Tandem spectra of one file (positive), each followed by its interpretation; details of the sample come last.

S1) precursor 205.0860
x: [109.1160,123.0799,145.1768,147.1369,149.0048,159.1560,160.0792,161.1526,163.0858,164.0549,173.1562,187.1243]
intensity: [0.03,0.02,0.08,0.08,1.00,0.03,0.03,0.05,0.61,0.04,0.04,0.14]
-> Best ion formula, uncertain: C12H13O3+. A better scan would help confirm this. Much of the strong signal is not assigned to this ion. Retention time: 504 s.

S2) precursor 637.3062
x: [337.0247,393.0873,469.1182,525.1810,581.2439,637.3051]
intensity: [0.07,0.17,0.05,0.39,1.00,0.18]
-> Ranked ion formulas (unconfirmed): C29H49O15+ (score 0.88, explains 92%). Under C29H49O15+: assigned ions: 581.2439 C25H41O15+, 525.1810 C21H33O15+, 469.1182 C17H25O15+, 393.0873 C11H21O15+, 337.0247 C7H13O15+. Losses from the precursor: C4H8 to 581.2439. Retention time: 506 s.

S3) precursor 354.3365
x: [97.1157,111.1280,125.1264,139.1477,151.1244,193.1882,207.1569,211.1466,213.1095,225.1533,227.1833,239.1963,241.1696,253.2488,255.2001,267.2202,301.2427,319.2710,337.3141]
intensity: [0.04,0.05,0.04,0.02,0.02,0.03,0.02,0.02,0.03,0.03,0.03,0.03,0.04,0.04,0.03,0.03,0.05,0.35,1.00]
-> Best ion formula, uncertain: C22H44NO2+. Retention time: 511 s.

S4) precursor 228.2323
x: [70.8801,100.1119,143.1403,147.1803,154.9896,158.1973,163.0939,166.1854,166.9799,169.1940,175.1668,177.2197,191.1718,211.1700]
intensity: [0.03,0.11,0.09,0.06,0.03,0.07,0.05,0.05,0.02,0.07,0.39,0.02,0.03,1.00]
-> Best ion formula, uncertain: C14H30NO+. A better scan would help confirm this. Retention time: 517 s.

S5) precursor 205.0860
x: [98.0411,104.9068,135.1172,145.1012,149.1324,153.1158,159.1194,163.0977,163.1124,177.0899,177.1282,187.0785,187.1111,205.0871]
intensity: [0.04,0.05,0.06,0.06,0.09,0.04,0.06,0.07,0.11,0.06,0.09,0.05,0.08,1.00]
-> Best ion formula, uncertain: C12H13O3+. A better scan would help confirm this. Retention time: 521 s.

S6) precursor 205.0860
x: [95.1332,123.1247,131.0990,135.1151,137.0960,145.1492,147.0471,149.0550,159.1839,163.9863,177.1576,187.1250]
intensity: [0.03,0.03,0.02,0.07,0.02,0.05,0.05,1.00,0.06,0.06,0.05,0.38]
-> Best ion formula, uncertain: C12H13O3+. A better scan would help confirm this. Much of the strong signal is not assigned to this ion. Retention time: 521 s.

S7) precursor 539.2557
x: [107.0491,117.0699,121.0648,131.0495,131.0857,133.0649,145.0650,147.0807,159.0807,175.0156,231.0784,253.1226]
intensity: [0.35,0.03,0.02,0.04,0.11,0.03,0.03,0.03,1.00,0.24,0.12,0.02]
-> Ranked ion formulas (unconfirmed): C31H40O6P+ (score 0.49, explains 100%). Fragments with one fitting formula: 131.0857 C10H11+, 107.0491 C7H7O+. Retention time: 532 s.

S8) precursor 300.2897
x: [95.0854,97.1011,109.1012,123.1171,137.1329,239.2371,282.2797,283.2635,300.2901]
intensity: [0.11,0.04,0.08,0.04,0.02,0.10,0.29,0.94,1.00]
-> [M+H]+ of C18H37NO2; probably Palmitoylethanolamide, CCCCCCCCCCCCCCCC(=O)NCCO or a near isomer. Class: Organonitrogen compounds. (p = 0.75). Retention time: 533 s.
Chance of each structure for C18H37NO2 [M+H]+: Palmitoylethanolamide, CCCCCCCCCCCCCCCC(=O)NCCO: 75% | 2-aminoethyl hexadecanoate, CCCCCCCCCCCCCCCC(=O)OCCN: 4% | not listed: 21%
Assigned peaks: 300.2901 C18H38NO2+ precursor | 283.2635 C18H35O2+ loss of NH3 | 282.2797 C18H36NO+ loss of H2O | 239.2371 C16H31O+ loss of C2H7NO | 123.1171 C9H15+ | 109.1012 C8H13+ | 95.0854 C7H11+

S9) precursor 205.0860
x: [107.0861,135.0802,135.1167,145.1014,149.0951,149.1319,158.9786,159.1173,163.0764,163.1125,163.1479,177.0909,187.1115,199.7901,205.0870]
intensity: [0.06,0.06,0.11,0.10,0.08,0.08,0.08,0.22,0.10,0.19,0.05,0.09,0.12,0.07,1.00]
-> Best ion formula, uncertain: C12H13O3+. A better scan would help confirm this. Retention time: 538 s.

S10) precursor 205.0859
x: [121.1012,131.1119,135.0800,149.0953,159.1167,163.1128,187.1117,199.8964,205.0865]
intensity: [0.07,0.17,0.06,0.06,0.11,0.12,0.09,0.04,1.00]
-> Best ion formula, uncertain: C12H13O3+. A better scan would help confirm this. Retention time: 556 s.

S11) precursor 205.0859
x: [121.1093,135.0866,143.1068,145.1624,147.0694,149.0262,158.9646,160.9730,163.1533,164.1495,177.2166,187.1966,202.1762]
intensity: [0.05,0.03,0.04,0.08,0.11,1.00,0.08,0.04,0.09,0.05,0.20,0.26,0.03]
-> Best ion formula, uncertain: C12H13O3+. A better scan would help confirm this. Much of the strong signal is not assigned to this ion. Retention time: 556 s.

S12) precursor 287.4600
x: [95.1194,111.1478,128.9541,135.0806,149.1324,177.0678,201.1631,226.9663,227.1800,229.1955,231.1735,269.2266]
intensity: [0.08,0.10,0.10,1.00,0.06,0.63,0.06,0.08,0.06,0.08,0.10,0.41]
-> No confident match or formula. Retention time: 564 s.

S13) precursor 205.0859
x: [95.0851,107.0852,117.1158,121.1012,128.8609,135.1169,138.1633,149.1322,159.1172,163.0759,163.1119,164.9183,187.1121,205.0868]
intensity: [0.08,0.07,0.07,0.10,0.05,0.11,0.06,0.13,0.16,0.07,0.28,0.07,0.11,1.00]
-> Best ion formula, uncertain: C12H13O3+. A better scan would help confirm this. Retention time: 568 s.

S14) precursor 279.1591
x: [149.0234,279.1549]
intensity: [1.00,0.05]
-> [M+H]+ of C16H22O4; a weak lead is Dibutyl phthalate, CCCCOC(=O)c1ccccc1C(=O)OCCCC or something close to it. Class: Benzene and substituted derivatives. (p = 0.52). Retention time: 575 s.
Chance of each structure for C16H22O4 [M+H]+: Dibutyl phthalate, CCCCOC(=O)c1ccccc1C(=O)OCCCC: 52% | Octyl hydrogen phthalate, CCCCCCCCOC(=O)c1ccccc1C(=O)O: 4% | Diisobutyl phthalate, CC(C)COC(=O)c1ccccc1C(=O)OCC(C)C: 4% | not listed: 40%
Assigned peaks: 149.0234 C8H5O3+

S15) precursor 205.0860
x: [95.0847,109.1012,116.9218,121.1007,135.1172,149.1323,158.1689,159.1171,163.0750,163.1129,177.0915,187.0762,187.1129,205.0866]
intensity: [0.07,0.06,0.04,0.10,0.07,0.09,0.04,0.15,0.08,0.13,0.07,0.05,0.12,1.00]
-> Best ion formula, uncertain: C12H13O3+. A better scan would help confirm this. Retention time: 577 s.

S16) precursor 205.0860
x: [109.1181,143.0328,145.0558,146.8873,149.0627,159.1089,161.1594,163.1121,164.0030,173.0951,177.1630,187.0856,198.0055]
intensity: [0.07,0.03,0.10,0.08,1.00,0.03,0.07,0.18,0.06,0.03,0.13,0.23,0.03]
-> Best ion formula, uncertain: C12H13O3+. A better scan would help confirm this. Much of the strong signal is not assigned to this ion. Retention time: 578 s.

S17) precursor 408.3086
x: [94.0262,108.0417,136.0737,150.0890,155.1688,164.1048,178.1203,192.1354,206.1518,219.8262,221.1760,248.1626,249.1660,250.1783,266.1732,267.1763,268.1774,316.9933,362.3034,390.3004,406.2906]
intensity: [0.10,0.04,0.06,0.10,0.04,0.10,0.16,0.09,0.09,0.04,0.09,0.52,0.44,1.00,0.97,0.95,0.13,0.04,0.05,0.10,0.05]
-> Best ion formula, uncertain: C22H43NNaO4+. Another ion of the same compound would help confirm this. (p = 0.67). Retention time: 583 s.
Assigned peaks: 362.3034 C21H41NNaO2+ loss of CH2O2 | 266.1732 C13H25NNaO3+ | 250.1783 C13H25NNaO2+ | 248.1626 C13H23NNaO2+ | 206.1518 C11H21NNaO+ | 192.1354 C10H19NNaO+ | 178.1203 C9H17NNaO+ | 164.1048 C8H15NNaO+ | 150.0890 C7H13NNaO+ | 136.0737 C6H11NNaO+ | 108.0417 C4H7NNaO+ | 94.0262 C3H5NNaO+

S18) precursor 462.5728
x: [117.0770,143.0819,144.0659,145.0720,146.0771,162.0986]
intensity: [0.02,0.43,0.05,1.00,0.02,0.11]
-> Fragments with one fitting formula: 144.0659 C6H10NO3+, 143.0819 C6H11N2O2+. Retention time: 583 s.

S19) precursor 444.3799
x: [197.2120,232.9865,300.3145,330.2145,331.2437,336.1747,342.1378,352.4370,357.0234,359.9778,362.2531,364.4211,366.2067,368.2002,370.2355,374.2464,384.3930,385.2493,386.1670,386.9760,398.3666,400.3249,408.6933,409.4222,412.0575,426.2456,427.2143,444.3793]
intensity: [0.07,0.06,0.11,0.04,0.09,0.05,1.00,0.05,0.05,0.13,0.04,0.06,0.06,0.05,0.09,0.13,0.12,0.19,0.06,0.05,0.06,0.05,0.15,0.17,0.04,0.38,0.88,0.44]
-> Best ion formula, uncertain: C24H50N3O4+. A better scan would help confirm this. Much of the strong signal is not assigned to this ion. Retention time: 589 s.

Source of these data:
MS platform: LTQ Velos ETD
Preparation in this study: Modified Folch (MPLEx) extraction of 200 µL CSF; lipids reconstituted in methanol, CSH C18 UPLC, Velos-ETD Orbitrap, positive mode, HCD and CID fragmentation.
Method: lipidomics LC-MS/MS positive mode
Run type: pooled QC
Project: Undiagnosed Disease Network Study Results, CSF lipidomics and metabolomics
